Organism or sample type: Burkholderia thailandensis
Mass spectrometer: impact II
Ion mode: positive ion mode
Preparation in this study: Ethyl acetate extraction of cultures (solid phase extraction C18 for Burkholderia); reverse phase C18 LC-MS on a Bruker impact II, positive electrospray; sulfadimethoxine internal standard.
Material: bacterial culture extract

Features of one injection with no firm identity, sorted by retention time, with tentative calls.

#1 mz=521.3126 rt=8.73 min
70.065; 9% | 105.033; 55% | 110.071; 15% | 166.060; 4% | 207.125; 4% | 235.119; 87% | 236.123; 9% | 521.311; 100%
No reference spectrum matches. Formula: undetermined. Small ions: 110.071 C5H8N3+, 70.065 C4H8N+. Often a marker: 110.071 (histidine immonium); isomers are possible.

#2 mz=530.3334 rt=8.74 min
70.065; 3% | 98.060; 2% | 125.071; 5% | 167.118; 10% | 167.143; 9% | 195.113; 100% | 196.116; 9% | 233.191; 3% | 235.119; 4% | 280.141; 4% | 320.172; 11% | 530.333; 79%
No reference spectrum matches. Candidate ion formulas, none certain: C28H44N5O5+ (score 0.12, explains 91%). Small ions: 167.143 C11H19O+, 167.118 C9H15N2O+, 125.071 C6H9N2O+.

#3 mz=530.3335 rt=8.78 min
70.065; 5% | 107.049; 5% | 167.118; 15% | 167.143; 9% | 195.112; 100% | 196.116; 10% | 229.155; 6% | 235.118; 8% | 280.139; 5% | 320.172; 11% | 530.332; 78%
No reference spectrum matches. Formula: undetermined. Small ions: 167.143 C11H19O+, 167.118 C9H15N2O+, 70.065 C4H8N+.

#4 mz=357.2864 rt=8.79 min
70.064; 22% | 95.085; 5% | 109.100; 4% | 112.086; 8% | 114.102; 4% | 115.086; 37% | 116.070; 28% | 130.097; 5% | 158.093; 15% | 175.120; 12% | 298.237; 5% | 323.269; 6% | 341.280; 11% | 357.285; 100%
[M+H]+ of C18H36N4O3; a weak lead is Arg-C12:0, CCCCCCCCCCCC(=O)NC(CCCNC(=N)N)C(=O)O or something close to it.
Structure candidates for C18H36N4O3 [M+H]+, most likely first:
Arg-C12:0, CCCCCCCCCCCC(=O)NC(CCCNC(=N)N)C(=O)O (0.66)
none of these (0.34)
Assigned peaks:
m/z 70.064 C4H8N+
m/z 95.085 C7H11+
m/z 114.102 C5H12N3+
m/z 115.086 C5H11N2O+
m/z 116.070 C5H10NO2+
m/z 130.097 C5H12N3O+
m/z 158.093 C6H12N3O2+
m/z 175.120 C6H15N4O2+
m/z 298.237 C17H32NO3+ loss of CH5N3
m/z 357.285 C18H37N4O3+ precursor

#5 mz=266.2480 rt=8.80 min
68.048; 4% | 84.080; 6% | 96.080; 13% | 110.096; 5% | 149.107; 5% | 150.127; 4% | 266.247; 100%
Ion formula C17H32NO+; adduct and structure open. This scan alone may not settle the call.
Assigned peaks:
m/z 84.080 C5H10N+
m/z 96.080 C6H10N+
m/z 110.096 C7H12N+
m/z 150.127 C10H16N+
m/z 266.247 C17H32NO+ precursor

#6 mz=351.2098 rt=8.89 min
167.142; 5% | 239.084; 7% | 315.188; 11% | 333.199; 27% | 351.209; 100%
Ion C19H31N2O2S+, likely [M+H]+ of C19H30N2O2S; structure open.
Assigned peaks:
m/z 239.084 C11H15N2O2S+
m/z 315.188 C19H27N2S+ loss of 2 H2O
m/z 333.199 C19H29N2OS+ loss of H2O
m/z 351.209 C19H31N2O2S+ precursor

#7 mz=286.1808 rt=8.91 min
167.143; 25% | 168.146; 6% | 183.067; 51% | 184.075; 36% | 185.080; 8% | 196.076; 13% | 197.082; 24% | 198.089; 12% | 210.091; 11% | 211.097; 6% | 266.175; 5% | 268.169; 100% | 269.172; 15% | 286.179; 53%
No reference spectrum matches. Candidate ion formulas, none certain: C18H24NO2+ (score 0.89, explains 47%). If right, neutral C18H23NO2, [M+H]+. If C18H24NO2+: fragment formulas: 268.169 C18H22NO+, 184.075 C12H10NO+, 167.143 C11H19O+.

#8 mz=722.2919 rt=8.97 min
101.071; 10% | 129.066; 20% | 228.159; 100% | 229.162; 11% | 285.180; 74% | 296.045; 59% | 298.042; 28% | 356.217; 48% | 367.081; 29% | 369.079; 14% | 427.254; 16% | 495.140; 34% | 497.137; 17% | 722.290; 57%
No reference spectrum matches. Candidate ion formulas, none certain: C37H44N3O12+ (score 0.40, explains 92%). Small ions: 129.066 C5H9N2O2+, 101.071 C4H9N2O+.

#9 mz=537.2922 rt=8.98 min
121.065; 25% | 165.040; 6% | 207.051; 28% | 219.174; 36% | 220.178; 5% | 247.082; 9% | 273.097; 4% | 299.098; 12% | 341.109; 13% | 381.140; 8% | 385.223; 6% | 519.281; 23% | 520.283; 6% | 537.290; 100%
Ion C26H41N4O8+, likely [M+H]+ of C26H40N4O8; structure open.
Assigned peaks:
m/z 121.065 C8H9O+
m/z 207.051 C8H7N4O3+
m/z 219.174 C15H23O+
m/z 247.082 C11H11N4O3+
m/z 299.098 C11H15N4O6+
m/z 341.109 C13H17N4O7+
m/z 381.140 C16H21N4O7+
m/z 519.281 C26H39N4O7+ loss of H2O
m/z 537.290 C26H41N4O8+ precursor

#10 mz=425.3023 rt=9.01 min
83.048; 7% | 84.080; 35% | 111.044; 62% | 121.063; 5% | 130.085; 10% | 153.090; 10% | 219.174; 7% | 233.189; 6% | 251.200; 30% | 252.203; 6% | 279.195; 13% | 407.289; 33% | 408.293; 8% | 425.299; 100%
Tentative composition C23H41N2O5+.
Assigned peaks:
m/z 83.048 C5H7O+
m/z 84.080 C5H10N+
m/z 111.044 C6H7O2+
m/z 130.085 C6H12NO2+
m/z 219.174 C15H23O+
m/z 233.189 C16H25O+
m/z 251.200 C16H27O2+
m/z 279.195 C17H27O3+
m/z 425.299 C23H41N2O5+ precursor

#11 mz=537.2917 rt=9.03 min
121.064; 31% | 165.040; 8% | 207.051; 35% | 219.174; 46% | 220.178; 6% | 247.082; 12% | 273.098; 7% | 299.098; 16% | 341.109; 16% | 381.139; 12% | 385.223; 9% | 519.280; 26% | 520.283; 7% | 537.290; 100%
Ion C26H41N4O8+, likely [M+H]+ of C26H40N4O8; structure open.
Assigned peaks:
m/z 121.064 C8H9O+
m/z 219.174 C15H23O+
m/z 247.082 C11H11N4O3+
m/z 299.098 C11H15N4O6+
m/z 341.109 C13H17N4O7+
m/z 381.139 C16H21N4O7+
m/z 519.280 C26H39N4O7+ loss of H2O
m/z 537.290 C26H41N4O8+ precursor

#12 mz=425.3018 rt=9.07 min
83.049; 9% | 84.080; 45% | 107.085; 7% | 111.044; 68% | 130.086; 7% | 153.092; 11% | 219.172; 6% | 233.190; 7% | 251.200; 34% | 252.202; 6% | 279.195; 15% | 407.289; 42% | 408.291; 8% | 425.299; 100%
Tentative composition C23H41N2O5+.
Assigned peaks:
m/z 83.049 C5H7O+
m/z 84.080 C5H10N+
m/z 107.085 C8H11+
m/z 111.044 C6H7O2+
m/z 130.086 C6H12NO2+
m/z 153.092 C9H13O2+
m/z 233.190 C16H25O+
m/z 251.200 C16H27O2+
m/z 279.195 C17H27O3+
m/z 425.299 C23H41N2O5+ precursor

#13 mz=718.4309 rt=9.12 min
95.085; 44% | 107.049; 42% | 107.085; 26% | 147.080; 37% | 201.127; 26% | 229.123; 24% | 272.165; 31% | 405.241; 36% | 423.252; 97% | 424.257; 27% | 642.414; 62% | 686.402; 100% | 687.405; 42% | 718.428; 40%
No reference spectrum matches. Formula: undetermined. Small ions: 147.080 C10H11O+, 107.049 C7H7O+, 95.085 C7H11+.

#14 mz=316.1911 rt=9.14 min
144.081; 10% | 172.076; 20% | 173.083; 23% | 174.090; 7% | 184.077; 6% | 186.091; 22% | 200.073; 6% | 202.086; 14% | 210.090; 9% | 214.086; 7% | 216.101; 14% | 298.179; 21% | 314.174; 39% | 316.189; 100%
Ion C19H26NO3+, likely [M+H]+ of C19H25NO3; structure open. Class: Quinolines and derivatives.
Assigned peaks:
m/z 144.081 C10H10N+
m/z 172.076 C11H10NO+
m/z 173.083 C11H11NO+•
m/z 186.091 C12H12NO+
m/z 202.086 C12H12NO2+
m/z 214.086 C13H12NO2+
m/z 216.101 C13H14NO2+
m/z 316.189 C19H26NO3+ precursor

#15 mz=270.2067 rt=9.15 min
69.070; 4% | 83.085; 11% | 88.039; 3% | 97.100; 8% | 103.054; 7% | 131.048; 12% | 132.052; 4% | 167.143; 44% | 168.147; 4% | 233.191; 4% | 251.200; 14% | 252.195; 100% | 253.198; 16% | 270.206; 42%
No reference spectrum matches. Candidate ion formulas, none certain: C15H28NO3+ (score 0.95, explains 40%). If right, neutral C15H27NO3, [M+H]+. If C15H28NO3+: fragments: 252.195 C15H26NO2+, 167.143 C11H19O+, 131.048 C9H7O+, 103.054 C8H7+, 83.085 C6H11+, 69.070 C5H9+. Mass differences fit H2O to 252.195.
